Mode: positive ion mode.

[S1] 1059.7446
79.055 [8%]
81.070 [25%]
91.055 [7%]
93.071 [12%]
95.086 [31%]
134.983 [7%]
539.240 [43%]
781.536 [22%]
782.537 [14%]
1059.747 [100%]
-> Low-mass fragments fit 95.086 C7H11+, 93.071 C7H9+, 91.055 C7H7+, 81.070 C6H9+, 79.055 C6H7+. Commonly read as 91.055 (benzyl or tropylium), though other structures fit. No formula scored well. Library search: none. RT = 405 s

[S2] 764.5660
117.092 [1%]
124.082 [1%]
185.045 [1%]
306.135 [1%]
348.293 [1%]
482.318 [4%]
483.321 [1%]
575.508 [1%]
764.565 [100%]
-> Tentative composition C42H79NNaO9+. This scan alone may not settle the call. RT = 407 s

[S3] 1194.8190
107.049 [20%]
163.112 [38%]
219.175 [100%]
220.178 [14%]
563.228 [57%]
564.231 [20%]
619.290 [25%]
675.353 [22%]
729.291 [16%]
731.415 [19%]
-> Likely Antioxidant 1010, CC(C)(C)c1cc(CCC(=O)OCC(COC(=O)CCc2cc(C(C)(C)C)c(O)c(C(C)(C)C)c2)(COC(=O)CCc2cc(C(C)(C)C)c(O)c(C(C)(C)C)c2)COC(=O)CCc2cc(C(C)(C)C)c(O)c(C(C)(C)C)c2)cc(C(C)(C)C)c1O (C73H108O12, [M+NH4]+). (p = 0.84). RT = 409 s.
Peak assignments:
- m/z 107.049 C7H7O+ hydroxybenzyl
- m/z 163.112 C11H15O+
- m/z 219.175 C15H23O+ (*Cc1cc(C(C)(C)C)c(O)c(C(C)(C)C)c1)
- m/z 675.353 C40H51O9+
- m/z 729.291 C41H45O12+
- m/z 731.415 C44H59O9+
Candidates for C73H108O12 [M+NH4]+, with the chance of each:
- Antioxidant 1010, CC(C)(C)c1cc(CCC(=O)OCC(COC(=O)CCc2cc(C(C)(C)C)c(O)c(C(C)(C)C)c2)(COC(=O)CCc2cc(C(C)(C)C)c(O)c(C(C)(C)C)c2)COC(=O)CCc2cc(C(C)(C)C)c(O)c(C(C)(C)C)c2)cc(C(C)(C)C)c1O: 84%
- not listed: 16%

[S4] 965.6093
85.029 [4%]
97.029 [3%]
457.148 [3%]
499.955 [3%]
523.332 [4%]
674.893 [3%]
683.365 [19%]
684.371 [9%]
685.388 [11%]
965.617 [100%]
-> Low-mass fragments fit 97.029 C5H5O2+, 85.029 C4H5O2+. No formula scored well. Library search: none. RT = 412 s

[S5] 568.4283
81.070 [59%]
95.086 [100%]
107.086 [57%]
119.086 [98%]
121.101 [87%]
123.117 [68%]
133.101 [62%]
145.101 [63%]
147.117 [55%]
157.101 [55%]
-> Low-mass fragments fit 157.101 C12H13+, 147.117 C11H15+, 145.101 C11H13+, 133.101 C10H13+, 123.117 C9H15+, 121.101 C9H13+, 119.086 C9H11+, 107.086 C8H11+, 95.086 C7H11+, 81.070 C6H9+. Formula candidates: C36H59NO2P+ (100% of fragment height). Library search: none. RT = 413 s

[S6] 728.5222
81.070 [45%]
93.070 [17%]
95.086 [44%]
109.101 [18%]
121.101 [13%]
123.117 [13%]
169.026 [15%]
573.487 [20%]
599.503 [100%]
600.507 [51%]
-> Likely CCCCCC=CCC=CCCCCCCCC(=O)OCC(COP(=O)(O)OC)OC(=O)CCCCCCCC=CCC=CCCCCC or a close isomer (C40H71O8P, [M+NH4]+). (p = 0.71). RT = 414 s.
Peak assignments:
- m/z 81.070 C6H9+
- m/z 93.070 C7H9+
- m/z 95.086 C7H11+
- m/z 109.101 C8H13+
- m/z 121.101 C9H13+
- m/z 123.117 C9H15+
- m/z 169.026 C4H10O5P+
- m/z 573.487 C37H65O4+
- m/z 599.503 C39H67O4+
Candidates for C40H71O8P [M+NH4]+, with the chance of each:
- CCCCCC=CCC=CCCCCCCCC(=O)OCC(COP(=O)(O)OC)OC(=O)CCCCCCCC=CCC=CCCCCC: 71%
- CCC=CCC=CCC=CCCCCCCCCCC(=O)OC(COC(=O)CCCCCCCC=CCCCCCC)COP(=O)(O)OC: 3%
- not listed: 26%

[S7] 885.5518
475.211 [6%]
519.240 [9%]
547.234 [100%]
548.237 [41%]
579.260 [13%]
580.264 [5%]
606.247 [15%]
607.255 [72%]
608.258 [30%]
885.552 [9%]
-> Likely formula C55H72N4O6 ([M+H]+, ion C55H73N4O6+). Likely class: Tetrapyrroles and derivatives. (p = 0.89). RT = 415 s.
Peak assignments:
- m/z 519.240 C32H31N4O3+
- m/z 547.234 C33H31N4O4+
- m/z 579.260 C34H35N4O5+
- m/z 606.247 C35H34N4O6+•
- m/z 607.255 C35H35N4O6+
- m/z 885.552 C55H73N4O6+ precursor
Candidates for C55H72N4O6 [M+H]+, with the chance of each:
- C=CC1=C(C)C2=NC1=CC1=NC(=C(CC)C1=CO)C=c1[nH]c3c(c1C)C(=O)C(C(=O)OC)C=3C1=NC(=C2)C(C)C1CCC(=O)OCC=C(C)CCCC(C)CCCC(C)CCCC(C)C: 30%
- C=CC1=C(C)C2=NC1=CC1=NC(=CC3=NC4=C(C5=NC(=C2)C(C)C5CCC(=O)OCC=C(C)CCCC(C)CCCC(C)CCCC(C)C)C(O)(C(=O)OC)C(=O)C4=C3C)C(CC)=C1C: 7%
- C=CC1=C2C=C3N=C(C=c4[nH]c5c(c4C)C(=O)C(C(=O)OC)C=5C4=NC(=CC(=N2)C1=CO)C(C)C4CCC(=O)OCC=C(C)CCCC(C)CCCC(C)CCCC(C)C)C(CC)=C3C: 4%
- not listed: 59%

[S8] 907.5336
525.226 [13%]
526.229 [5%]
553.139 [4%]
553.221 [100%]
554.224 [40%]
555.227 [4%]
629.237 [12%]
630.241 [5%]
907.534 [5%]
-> Tentative composition C55H72N4NaO6+. (p = 0.51). RT = 416 s.
Candidates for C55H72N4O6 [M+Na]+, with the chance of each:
- Pheophytin-b, C=Cc1c(C)c2cc3nc(c4c5[nH]c(cc6nc(cc1[nH]2)C(C=O)=C6CC)c(C)c5C(=O)C4C(=O)OC)C(CCC(=O)OCC=C(C)CCCC(C)CCCC(C)CCCC(C)C)C3C: 13%
- not listed: 87%

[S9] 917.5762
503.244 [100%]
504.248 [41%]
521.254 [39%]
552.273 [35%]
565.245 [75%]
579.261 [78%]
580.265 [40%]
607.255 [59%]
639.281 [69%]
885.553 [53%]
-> Precursor loses CH4O to 885.553. No formula scored well. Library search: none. RT = 417 s

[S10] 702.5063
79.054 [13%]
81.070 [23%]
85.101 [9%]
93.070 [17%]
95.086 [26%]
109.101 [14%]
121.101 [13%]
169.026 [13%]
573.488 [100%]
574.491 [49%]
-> Tentative composition C38H73NO8P+. (p = 0.68). RT = 417 s.
Peak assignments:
- m/z 79.054 C6H7+
- m/z 81.070 C6H9+
- m/z 85.101 C6H13+
- m/z 93.070 C7H9+
- m/z 95.086 C7H11+
- m/z 109.101 C8H13+
- m/z 121.101 C9H13+
- m/z 169.026 C4H10O5P+
- m/z 573.488 C37H65O4+
Candidates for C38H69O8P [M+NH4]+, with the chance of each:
- CCC=CCC=CCC=CCCCCCCCC(=O)OC(COC(=O)CCCCCCCCCCCCCCC)COP(=O)(O)OC: 13%
- not listed: 87%

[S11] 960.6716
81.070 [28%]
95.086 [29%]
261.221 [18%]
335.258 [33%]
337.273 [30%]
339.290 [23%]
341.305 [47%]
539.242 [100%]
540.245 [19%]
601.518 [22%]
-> Low-mass fragments fit 95.086 C7H11+, 81.070 C6H9+. No formula scored well. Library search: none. RT = 417 s

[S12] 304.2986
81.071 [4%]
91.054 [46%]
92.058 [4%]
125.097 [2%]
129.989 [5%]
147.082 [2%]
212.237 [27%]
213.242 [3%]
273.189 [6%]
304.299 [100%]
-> Benzododecinium, CCCCCCCCCCCC[N+](C)(C)Cc1ccccc1 or a close isomer (C21H38N, [M]+). Likely class: Benzene and substituted derivatives. This scan alone may not settle the call. (p = 0.90). RT = 418 s.
Peak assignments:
- m/z 81.071 C6H9+
- m/z 91.054 C7H7+
- m/z 212.237 C14H30N+ loss of C7H8
- m/z 304.299 C21H38N+ precursor
Candidates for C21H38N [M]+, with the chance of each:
- Benzododecinium, CCCCCCCCCCCC[N+](C)(C)Cc1ccccc1: 90%
- not listed: 10%

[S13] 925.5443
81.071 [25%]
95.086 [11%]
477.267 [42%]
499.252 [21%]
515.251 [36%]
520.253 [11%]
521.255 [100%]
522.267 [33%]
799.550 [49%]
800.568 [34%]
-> Tentatively C=Cc1c(C)c2cc3nc(c4c5nc(cc6[nH]c(cc1[nH]2)c(C)c6CC)C(C)=C5C(=O)OC4(O)C(=O)OC)C(CCC(=O)OCC=C(C)CCCC(C)CCCC(C)CCCC(C)C)C3C or a related isomer (C55H74N4O7, [M+Na]+). Likely class: Tetrapyrroles and derivatives. Another ion of the same compound would help confirm this. (p = 0.52). RT = 418 s.
Peak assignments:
- m/z 81.071 C6H9+
- m/z 95.086 C7H11+
- m/z 499.252 C24H36N4NaO6+
- m/z 520.253 C28H37N2NaO6+•
- m/z 522.267 C37H34N2O+•

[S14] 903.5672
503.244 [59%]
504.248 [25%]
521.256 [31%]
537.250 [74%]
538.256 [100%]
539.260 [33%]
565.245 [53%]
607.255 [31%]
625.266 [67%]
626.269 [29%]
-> Likely formula C55H74N4O7 ([M+H]+, ion C55H75N4O7+). Likely class: Tetrapyrroles and derivatives. This scan alone may not settle the call. (p = 0.71). RT = 418 s.
Peak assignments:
- m/z 521.256 C32H33N4O3+
- m/z 537.250 C32H33N4O4+
- m/z 538.256 C29H36N3O7+
- m/z 565.245 C33H33N4O5+
- m/z 607.255 C35H35N4O6+
- m/z 625.266 C35H37N4O7+
Candidates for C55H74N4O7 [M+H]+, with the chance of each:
- C=Cc1c(C)c2cc3nc(c4c5nc(cc6[nH]c(cc1[nH]2)c(C)c6CC)C(C)=C5C(=O)OC4(O)C(=O)OC)C(CCC(=O)OCC=C(C)CCCC(C)CCCC(C)CCCC(C)C)C3C: 7%
- CCC1=C(C)C2=NC1=CC1=C(C)C3=C(O)C(O)(C(=O)OC)C(=C4NC(=CC5=NC(=C2)C(C(C)=O)=C5C)C(C)C4CCC(=O)OCC=C(C)CCCC(C)CCCC(C)CCCC(C)C)C3=N1: 4%
- not listed: 89%

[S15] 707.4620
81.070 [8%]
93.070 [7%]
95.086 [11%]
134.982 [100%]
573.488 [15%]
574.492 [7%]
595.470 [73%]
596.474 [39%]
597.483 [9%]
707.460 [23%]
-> Likely CCC=CCC=CCC=CCCCCCCCC(=O)OC(COC(=O)CCCCCCCCCCCCCCC)COP(=O)(O)OC or a close isomer (C38H69O8P, [M+Na]+). Another ion of the same compound would help confirm this. (p = 0.83). RT = 419 s.
Peak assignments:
- m/z 81.070 C6H9+
- m/z 93.070 C7H9+
- m/z 95.086 C7H11+
- m/z 134.982 CH5NaO4P+
- m/z 597.483 C37H66NaO4+
- m/z 707.460 C38H69NaO8P+ precursor

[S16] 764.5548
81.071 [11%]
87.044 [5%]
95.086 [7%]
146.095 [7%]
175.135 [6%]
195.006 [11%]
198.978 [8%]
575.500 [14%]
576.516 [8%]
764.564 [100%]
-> Low-mass fragments fit 87.044 C4H7O2+. No formula scored well. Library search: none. RT = 419 s

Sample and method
Organism or sample type: Zea mays with Bacillus subtilis
Instrument: Q-Exactive
Preparation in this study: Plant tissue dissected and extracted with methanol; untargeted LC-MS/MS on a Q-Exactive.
Extract: methanol
Treatment: Bacillus subtilis inoculation
Material: corn plant tissue
Title: Corn-Bacillus Interaction V
